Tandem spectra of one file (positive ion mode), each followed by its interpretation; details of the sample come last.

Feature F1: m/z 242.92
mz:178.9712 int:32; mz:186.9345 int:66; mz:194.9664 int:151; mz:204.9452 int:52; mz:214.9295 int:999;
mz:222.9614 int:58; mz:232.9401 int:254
Likely inorganic or metal-containing ion. (p = 0.80). tR 0.7 min.

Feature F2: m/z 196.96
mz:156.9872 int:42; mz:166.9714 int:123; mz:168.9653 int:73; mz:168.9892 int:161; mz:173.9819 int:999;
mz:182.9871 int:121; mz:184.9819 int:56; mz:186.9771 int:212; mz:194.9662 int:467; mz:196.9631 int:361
Likely inorganic or metal-containing ion. This scan alone may not settle the call. (p = 0.78). tR 0.7 min.

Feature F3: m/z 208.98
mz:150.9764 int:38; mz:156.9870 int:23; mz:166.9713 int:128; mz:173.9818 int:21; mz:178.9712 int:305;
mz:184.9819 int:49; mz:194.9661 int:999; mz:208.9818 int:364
Likely inorganic or metal-containing ion. (p = 0.80). tR 0.8 min.

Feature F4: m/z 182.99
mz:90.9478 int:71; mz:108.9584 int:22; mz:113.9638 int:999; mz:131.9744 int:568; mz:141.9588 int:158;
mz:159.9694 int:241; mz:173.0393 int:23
Likely inorganic or metal-containing ion. (p = 0.80). tR 0.8 min.

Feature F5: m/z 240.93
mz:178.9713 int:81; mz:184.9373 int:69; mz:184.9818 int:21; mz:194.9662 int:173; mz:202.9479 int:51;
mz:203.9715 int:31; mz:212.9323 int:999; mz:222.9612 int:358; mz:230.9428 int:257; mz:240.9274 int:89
Likely inorganic or metal-containing ion. (p = 0.80). tR 0.7 min.

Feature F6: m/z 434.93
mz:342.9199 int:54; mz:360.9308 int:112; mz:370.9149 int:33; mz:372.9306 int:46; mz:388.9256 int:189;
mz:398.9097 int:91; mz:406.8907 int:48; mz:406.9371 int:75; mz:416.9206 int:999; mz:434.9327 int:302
Likely inorganic or metal-containing ion. (p = 0.80). tR 0.6 min.

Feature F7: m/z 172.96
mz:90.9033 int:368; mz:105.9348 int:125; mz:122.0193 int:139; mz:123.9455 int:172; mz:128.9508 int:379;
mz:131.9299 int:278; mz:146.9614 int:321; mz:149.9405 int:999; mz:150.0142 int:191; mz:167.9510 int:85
Likely inorganic or metal-containing ion. (p = 0.80). tR 0.7 min.

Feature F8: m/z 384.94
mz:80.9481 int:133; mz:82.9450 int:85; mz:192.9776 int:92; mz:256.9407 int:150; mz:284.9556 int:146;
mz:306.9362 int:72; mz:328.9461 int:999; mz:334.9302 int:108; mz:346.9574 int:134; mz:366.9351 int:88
Likely inorganic or metal-containing ion. (p = 0.80). tR 0.6 min.

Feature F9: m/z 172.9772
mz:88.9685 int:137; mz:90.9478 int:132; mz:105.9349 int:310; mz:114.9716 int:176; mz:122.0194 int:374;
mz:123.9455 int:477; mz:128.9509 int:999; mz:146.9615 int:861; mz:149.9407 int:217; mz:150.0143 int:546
Likely inorganic or metal-containing ion. (p = 0.80). tR 0.9 min.

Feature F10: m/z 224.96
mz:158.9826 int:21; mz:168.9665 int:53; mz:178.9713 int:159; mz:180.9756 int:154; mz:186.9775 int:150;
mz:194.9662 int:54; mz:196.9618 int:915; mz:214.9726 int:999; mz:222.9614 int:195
Likely inorganic or metal-containing ion. (p = 0.80). tR 0.8 min.

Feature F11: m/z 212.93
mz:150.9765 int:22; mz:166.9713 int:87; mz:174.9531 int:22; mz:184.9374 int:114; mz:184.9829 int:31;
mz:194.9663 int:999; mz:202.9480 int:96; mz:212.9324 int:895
Likely inorganic or metal-containing ion. (p = 0.80). tR 0.8 min.

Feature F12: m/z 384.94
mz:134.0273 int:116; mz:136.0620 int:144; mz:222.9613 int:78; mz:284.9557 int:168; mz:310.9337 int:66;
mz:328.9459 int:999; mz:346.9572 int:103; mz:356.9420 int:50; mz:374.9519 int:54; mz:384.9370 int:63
Likely inorganic or metal-containing ion. (p = 0.80). tR 0.9 min.

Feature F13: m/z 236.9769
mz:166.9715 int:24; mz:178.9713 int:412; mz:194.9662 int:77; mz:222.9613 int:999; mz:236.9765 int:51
Likely inorganic or metal-containing ion. (p = 0.80). tR 0.7 min.

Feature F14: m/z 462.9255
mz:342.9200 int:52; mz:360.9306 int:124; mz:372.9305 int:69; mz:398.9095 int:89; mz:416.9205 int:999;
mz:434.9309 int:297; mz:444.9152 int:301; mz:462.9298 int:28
Likely inorganic or metal-containing ion. (p = 0.80). tR 0.8 min.

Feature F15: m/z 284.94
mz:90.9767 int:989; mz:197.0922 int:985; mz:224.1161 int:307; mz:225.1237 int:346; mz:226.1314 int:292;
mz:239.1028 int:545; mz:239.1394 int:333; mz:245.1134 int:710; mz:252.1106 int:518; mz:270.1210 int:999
Likely inorganic or metal-containing ion. This scan alone may not settle the call. (p = 0.78). tR 0.6 min.

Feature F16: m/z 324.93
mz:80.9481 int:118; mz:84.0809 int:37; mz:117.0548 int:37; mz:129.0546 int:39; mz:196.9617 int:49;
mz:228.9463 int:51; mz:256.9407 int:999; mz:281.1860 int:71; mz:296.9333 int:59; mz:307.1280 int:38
Likely inorganic or metal-containing ion. (p = 0.80). tR 0.6 min.

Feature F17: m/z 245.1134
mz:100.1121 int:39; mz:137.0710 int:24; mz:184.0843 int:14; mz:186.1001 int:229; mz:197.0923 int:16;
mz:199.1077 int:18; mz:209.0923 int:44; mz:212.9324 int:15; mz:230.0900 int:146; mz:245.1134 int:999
By mass alone: 137.0710 C7H9N2O+, 100.1121 C6H14N+. tR 0.7 min.

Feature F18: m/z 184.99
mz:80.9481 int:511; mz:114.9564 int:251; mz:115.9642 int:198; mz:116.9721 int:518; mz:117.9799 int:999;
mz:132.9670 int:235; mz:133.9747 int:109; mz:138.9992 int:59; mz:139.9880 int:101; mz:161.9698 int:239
Likely inorganic or metal-containing ion. (p = 0.80). tR 0.6 min.

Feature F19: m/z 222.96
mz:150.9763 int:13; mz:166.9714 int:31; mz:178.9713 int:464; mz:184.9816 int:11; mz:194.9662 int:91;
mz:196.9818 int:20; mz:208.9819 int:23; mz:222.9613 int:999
Likely inorganic or metal-containing ion. (p = 0.80). tR 0.7 min.

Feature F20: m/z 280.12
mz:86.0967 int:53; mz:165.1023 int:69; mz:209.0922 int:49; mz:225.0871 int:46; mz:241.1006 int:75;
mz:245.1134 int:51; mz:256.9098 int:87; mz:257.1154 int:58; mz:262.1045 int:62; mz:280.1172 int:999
By mass alone: 165.1023 C9H13N2O+, 86.0967 C5H12N+. Commonly read as 86.0967 (leucine or isoleucine immonium), though other structures fit. tR 0.7 min.

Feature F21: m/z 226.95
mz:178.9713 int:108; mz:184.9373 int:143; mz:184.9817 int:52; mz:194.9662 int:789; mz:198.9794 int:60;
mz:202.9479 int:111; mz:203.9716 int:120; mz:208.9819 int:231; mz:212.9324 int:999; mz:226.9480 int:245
Likely inorganic or metal-containing ion. (p = 0.80). tR 0.7 min.

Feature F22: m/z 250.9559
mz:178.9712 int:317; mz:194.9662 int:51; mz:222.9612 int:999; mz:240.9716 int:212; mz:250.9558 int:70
Likely inorganic or metal-containing ion. (p = 0.80). tR 0.8 min.

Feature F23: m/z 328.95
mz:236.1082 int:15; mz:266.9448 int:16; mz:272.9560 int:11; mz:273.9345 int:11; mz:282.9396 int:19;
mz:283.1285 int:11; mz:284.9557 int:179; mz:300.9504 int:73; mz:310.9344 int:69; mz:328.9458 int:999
Likely inorganic or metal-containing ion. (p = 0.80). tR 0.9 min.

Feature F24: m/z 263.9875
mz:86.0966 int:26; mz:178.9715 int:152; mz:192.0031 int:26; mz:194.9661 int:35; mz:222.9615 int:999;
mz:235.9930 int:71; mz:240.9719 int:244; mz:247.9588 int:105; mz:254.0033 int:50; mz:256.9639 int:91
Likely inorganic or metal-containing ion. (p = 0.80). tR 0.9 min.

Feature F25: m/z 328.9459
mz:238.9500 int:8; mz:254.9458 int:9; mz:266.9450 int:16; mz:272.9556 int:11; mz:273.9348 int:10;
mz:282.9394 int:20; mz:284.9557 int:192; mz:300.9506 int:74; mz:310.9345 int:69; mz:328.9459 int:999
Likely inorganic or metal-containing ion. (p = 0.80). tR 1.0 min.

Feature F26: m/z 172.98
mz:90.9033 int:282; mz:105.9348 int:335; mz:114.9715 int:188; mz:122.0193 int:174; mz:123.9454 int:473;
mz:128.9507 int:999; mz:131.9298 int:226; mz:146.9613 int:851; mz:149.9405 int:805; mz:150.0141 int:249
Likely inorganic or metal-containing ion. (p = 0.80). tR 0.8 min.

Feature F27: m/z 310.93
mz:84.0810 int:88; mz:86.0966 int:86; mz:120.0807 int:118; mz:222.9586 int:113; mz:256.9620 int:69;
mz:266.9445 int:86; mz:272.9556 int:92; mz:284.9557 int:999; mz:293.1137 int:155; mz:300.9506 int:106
Likely inorganic or metal-containing ion. (p = 0.80). tR 1.1 min.

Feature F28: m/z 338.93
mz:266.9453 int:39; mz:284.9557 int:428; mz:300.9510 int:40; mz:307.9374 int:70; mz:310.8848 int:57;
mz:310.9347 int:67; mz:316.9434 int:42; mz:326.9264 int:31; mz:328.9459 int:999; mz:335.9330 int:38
Likely inorganic or metal-containing ion. (p = 0.80). tR 0.7 min.

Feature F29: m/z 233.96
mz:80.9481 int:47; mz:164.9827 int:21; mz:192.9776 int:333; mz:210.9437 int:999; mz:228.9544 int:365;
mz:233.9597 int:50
Likely inorganic or metal-containing ion. (p = 0.80). tR 0.6 min.

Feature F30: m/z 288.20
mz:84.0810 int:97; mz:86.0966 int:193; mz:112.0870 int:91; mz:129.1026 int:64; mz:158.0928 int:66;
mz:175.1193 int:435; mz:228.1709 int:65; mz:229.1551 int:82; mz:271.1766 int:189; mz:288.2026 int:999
By mass alone: 86.0966 C5H12N+, 84.0810 C5H10N+. Commonly read as 86.0966 (leucine or isoleucine immonium), 84.0810 (lysine or pipecolate immonium), though other structures fit. tR 1.0 min.

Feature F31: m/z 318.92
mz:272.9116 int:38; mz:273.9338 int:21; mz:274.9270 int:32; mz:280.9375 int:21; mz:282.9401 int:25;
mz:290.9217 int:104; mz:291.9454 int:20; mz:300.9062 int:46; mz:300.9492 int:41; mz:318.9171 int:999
Likely inorganic or metal-containing ion. (p = 0.80). tR 0.7 min.

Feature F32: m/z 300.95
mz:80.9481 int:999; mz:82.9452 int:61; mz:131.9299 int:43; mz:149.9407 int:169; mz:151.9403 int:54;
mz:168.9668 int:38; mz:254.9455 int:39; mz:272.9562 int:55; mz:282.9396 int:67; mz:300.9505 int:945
Likely inorganic or metal-containing ion. (p = 0.80). tR 0.6 min.

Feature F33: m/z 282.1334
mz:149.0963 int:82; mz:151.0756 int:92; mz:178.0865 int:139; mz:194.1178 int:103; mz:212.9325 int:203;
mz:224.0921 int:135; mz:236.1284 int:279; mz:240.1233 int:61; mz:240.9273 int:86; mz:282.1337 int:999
By mass alone: 149.0963 C10H13O+. tR 0.7 min.

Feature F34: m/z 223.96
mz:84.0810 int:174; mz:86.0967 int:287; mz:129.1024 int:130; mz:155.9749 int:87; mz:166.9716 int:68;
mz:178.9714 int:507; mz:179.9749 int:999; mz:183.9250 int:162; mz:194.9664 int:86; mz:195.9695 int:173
Likely inorganic or metal-containing ion. (p = 0.80). tR 0.9 min.

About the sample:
Species named by the depositors: Pseudonitzschia
Instrument: Q-Exactive
Preparation in this study: Solid phase extraction (PPL) of water, eluted with methanol; reverse phase C18 LC-MS, Q Exactive, positive electrospray.
Sample: material: coastal seawater dissolved organic matter; setting: coastal seawater site; extract: unfiltered
Dataset: Pseudonitzschia Metabolomes
